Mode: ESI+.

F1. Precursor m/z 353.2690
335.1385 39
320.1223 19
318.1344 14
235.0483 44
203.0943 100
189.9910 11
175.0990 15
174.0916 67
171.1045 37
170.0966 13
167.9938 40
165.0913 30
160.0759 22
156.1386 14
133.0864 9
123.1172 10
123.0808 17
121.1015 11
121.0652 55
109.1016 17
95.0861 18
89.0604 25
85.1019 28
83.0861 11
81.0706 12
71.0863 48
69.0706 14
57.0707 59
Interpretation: Ion formula probably C21H37O4+. Much of the strong signal is not assigned to this ion. Observed at 34.4 min.

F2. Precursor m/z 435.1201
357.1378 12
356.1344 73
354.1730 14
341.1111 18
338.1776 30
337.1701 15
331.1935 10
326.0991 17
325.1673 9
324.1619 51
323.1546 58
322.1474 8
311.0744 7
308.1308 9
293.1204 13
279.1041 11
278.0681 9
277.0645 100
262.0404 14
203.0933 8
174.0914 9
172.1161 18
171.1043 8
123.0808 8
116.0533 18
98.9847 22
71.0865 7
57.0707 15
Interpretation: Small ions: 123.0808 C8H11O+, 71.0865 C5H11+, 57.0707 C4H9+. Formula: undetermined. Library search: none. Observed at 34.4 min.

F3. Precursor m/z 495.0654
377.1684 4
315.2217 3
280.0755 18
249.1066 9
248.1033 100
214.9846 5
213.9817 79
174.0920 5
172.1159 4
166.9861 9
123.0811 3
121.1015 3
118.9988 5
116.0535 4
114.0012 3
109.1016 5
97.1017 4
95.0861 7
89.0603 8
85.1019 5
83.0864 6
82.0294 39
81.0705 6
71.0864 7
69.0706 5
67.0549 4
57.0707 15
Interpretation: Small ions: 95.0861 C7H11+, 89.0603 C4H9O2+, 83.0864 C6H11+, 82.0294 C4H4NO+, 81.0705 C6H9+, 71.0864 C5H11+, 57.0707 C4H9+. Formula: undetermined. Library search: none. Observed at 34.4 min.

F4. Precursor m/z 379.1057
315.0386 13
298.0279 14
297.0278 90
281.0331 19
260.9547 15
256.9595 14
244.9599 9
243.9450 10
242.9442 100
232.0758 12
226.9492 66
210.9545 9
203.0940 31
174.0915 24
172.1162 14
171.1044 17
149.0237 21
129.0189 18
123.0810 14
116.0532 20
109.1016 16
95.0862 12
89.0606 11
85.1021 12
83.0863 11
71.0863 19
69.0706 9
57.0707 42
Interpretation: Small ions: 123.0810 C8H11O+, 109.1016 C8H13+, 95.0862 C7H11+, 89.0606 C4H9O2+, 85.1021 C6H13+, 83.0863 C6H11+, 71.0863 C5H11+, 69.0706 C5H9+, 57.0707 C4H9+. Formula: undetermined. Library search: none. Observed at 34.4 min.

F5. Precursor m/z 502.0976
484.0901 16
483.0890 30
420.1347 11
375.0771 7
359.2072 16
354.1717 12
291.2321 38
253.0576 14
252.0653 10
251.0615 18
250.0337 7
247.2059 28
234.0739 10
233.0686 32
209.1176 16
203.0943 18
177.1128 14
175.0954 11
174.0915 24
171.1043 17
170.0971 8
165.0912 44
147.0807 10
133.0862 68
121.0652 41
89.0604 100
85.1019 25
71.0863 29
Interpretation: Neutral losses: H2O to 484.0901. Small ions: 121.0652 C8H9O+, 89.0604 C4H9O2+, 85.1019 C6H13+, 71.0863 C5H11+. Often a marker: 89.0604 (polyethylene glycol unit); isomers are possible. Tentative formulas, best first: C23H25BrN3O5+ (78% of fragment height). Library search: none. Observed at 34.4 min.

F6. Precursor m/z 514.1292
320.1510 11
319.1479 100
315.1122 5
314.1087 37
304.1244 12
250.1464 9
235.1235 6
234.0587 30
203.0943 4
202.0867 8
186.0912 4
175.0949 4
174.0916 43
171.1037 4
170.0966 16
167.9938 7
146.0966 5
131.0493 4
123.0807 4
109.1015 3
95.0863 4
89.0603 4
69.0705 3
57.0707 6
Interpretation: Small ions: 146.0966 C10H12N+, 57.0707 C4H9+. Formula: undetermined. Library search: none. Observed at 34.4 min.

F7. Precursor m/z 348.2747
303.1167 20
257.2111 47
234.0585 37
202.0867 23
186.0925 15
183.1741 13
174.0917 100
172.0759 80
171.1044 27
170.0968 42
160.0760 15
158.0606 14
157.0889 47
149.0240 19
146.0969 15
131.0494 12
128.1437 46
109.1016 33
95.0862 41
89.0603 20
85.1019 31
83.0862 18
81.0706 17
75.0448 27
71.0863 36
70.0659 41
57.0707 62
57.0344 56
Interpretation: Ion formula probably C18H38NO5+. Observed at 34.4 min.

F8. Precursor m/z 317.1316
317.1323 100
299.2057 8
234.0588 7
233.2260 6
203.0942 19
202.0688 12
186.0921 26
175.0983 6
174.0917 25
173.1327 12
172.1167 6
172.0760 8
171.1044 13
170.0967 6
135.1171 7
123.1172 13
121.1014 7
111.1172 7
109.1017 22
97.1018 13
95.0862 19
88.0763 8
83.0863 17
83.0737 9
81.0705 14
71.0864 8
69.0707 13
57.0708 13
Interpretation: Small ions: 173.1327 C13H17+, 135.1171 C10H15+, 123.1172 C9H15+, 121.1014 C9H13+, 111.1172 C8H15+, 109.1017 C8H13+, 97.1018 C7H13+, 95.0862 C7H11+, 88.0763 C4H10NO+, 83.0863 C6H11+, 81.0705 C6H9+, 71.0864 C5H11+, 69.0707 C5H9+, 57.0708 C4H9+. Tentative formulas, best first: C17H21N2O2S+ (96% of fragment height). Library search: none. Observed at 34.4 min.

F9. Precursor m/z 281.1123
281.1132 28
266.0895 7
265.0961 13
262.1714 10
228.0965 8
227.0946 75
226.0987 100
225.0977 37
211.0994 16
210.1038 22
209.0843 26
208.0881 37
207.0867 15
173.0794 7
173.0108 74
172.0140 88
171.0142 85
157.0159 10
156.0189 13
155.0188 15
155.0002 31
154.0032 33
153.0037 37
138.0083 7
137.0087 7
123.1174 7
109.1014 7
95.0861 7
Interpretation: Small ions: 123.1174 C9H15+, 109.1014 C8H13+, 95.0861 C7H11+. Formula: undetermined. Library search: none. Observed at 34.4 min.

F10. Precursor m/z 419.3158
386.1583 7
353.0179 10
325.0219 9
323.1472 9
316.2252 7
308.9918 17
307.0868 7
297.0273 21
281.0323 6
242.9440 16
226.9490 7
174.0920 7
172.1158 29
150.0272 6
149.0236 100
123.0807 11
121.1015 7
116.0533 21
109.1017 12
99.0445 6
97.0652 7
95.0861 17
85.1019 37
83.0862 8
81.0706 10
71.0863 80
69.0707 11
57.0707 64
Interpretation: [M+H]+ of C26H42O4; best candidate, uncertain: Maxacalcitol, C=C1C(=CC=C2CCCC3(C)C2CCC3C(C)OCCC(C)(C)O)CC(O)CC1O. Confidence 0.56. Observed at 34.4 min.
Peaks:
  57.0707: C4H9+
  69.0707: C5H9+
  71.0863: C5H11+
  81.0706: C6H9+
  83.0862: C6H11+
  85.1019: C6H13+
  95.0861: C7H11+
  97.0652: C6H9O+
  99.0445: C5H7O2+
  109.1017: C8H13+
  121.1015: C9H13+
  123.0807: C8H11O+
  149.0236: C8H5O3+
Structure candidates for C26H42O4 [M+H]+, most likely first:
  Maxacalcitol, C=C1C(=CC=C2CCCC3(C)C2CCC3C(C)OCCC(C)(C)O)CC(O)CC1O, p=0.56
  Diisononyl phthalate, CC(C)CCCCCCOC(=O)c1ccccc1C(=O)OCCCCCCC(C)C, p=0.06
  Octyl decyl phthalate, CCCCCCCCCCOC(=O)c1ccccc1C(=O)OCCCCCCCC, p=0.04
  none of these, p=0.34

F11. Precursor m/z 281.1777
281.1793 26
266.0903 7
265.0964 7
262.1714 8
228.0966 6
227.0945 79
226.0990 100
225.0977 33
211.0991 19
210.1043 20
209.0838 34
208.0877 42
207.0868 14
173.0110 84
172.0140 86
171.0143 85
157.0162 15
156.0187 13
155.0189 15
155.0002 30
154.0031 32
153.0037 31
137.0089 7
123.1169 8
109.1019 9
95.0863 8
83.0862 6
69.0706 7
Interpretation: Small ions: 123.1169 C9H15+, 109.1019 C8H13+, 95.0863 C7H11+, 83.0862 C6H11+, 69.0706 C5H9+. Formula: undetermined. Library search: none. Observed at 34.4 min.

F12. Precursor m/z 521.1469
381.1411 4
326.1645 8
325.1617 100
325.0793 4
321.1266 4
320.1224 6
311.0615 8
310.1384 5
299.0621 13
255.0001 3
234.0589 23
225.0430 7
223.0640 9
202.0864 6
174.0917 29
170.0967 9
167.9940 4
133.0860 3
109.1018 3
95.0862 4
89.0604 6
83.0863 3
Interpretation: Small ions: 89.0604 C4H9O2+. Formula: undetermined. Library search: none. Observed at 34.4 min.

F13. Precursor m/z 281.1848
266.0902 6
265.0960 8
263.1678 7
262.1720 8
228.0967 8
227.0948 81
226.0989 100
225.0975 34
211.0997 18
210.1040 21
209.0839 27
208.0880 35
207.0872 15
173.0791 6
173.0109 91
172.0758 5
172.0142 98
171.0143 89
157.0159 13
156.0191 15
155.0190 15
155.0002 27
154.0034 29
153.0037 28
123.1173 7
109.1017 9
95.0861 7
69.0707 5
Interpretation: Small ions: 123.1173 C9H15+, 109.1017 C8H13+, 95.0861 C7H11+, 69.0707 C5H9+. Formula: undetermined. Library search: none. Observed at 34.4 min.

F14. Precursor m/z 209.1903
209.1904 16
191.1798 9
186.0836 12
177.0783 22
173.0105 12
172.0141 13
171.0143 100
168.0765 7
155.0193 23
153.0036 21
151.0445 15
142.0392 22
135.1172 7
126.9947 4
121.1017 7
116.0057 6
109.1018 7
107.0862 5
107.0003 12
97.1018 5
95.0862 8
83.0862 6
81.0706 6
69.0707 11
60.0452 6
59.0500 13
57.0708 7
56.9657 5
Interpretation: Ion formula probably C14H25O+. Much of the strong signal is not assigned to this ion. Observed at 34.5 min.

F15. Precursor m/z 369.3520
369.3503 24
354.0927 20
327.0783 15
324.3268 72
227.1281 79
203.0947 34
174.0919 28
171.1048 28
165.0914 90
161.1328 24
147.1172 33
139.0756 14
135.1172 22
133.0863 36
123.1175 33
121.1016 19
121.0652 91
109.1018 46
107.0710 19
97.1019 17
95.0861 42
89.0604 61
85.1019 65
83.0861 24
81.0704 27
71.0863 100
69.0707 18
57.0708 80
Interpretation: Ion formula probably C27H45+. Observed at 34.5 min.

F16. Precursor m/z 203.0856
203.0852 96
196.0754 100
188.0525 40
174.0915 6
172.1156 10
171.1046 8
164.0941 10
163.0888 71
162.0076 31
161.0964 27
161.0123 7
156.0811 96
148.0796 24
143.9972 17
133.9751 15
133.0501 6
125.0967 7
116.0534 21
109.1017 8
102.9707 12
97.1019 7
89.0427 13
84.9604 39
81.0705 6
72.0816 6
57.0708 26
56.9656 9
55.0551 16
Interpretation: Small ions: 125.0967 C8H13O+, 109.1017 C8H13+, 97.1019 C7H13+, 81.0705 C6H9+, 72.0816 C4H10N+, 57.0708 C4H9+, 55.0551 C4H7+. Formula: undetermined. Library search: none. Observed at 34.5 min.

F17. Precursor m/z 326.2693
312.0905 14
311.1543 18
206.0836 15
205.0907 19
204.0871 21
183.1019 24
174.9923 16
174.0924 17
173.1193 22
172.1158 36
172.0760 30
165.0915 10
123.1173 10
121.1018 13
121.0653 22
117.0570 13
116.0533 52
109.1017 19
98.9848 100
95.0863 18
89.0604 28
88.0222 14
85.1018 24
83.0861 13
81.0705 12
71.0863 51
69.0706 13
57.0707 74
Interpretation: Ion formula probably C19H36NO3+. Observed at 34.5 min.

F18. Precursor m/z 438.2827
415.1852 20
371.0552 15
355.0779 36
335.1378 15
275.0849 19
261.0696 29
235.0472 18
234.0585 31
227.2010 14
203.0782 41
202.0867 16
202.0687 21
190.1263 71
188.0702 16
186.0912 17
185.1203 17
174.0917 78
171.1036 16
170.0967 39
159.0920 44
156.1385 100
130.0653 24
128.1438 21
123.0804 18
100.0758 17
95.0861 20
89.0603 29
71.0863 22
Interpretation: Small ions: 159.0920 C10H11N2+, 130.0653 C9H8N+, 128.1438 C8H18N+, 95.0861 C7H11+, 89.0603 C4H9O2+, 71.0863 C5H11+. Often a marker: 159.0920 (tryptophan immonium), 130.0653 (indole methylene), 89.0603 (polyethylene glycol unit); isomers are possible. Formula: undetermined. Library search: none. Observed at 34.5 min.

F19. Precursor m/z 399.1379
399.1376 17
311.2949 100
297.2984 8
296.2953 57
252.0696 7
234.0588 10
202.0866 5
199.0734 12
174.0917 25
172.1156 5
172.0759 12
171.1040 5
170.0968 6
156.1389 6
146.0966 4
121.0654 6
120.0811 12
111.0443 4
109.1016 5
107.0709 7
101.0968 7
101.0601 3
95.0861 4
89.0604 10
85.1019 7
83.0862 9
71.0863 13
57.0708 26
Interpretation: Composition C21H23N2O4S+; not identified further. Much of the strong signal is not assigned to this ion. Observed at 34.5 min.

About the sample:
Source given for the study: environmental samples
This injection: method: amino acid targeted analysis; material: fracking fluid
Data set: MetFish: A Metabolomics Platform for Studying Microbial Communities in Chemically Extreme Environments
